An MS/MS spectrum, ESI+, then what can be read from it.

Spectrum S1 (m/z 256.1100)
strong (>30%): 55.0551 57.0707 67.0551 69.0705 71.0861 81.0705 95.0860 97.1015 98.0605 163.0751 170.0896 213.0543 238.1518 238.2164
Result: C13H19ClNO2+; most likely C13H18ClNO2 as [M+H]+. No structure assigned. A better scan would help confirm this. Confidence 0.74. Retention 4.7 min.

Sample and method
Source given for the study: chemicals
Mass spectrometer: Q Exactive Plus
Study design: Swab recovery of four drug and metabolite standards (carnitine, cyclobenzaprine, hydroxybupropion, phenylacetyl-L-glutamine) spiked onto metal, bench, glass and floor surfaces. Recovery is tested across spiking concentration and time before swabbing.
Setting: Bench surface
Time: 10080 min
Dose: 10 uM
Material: carnitine
Title: Swabbing Project Massive Documents data
Repository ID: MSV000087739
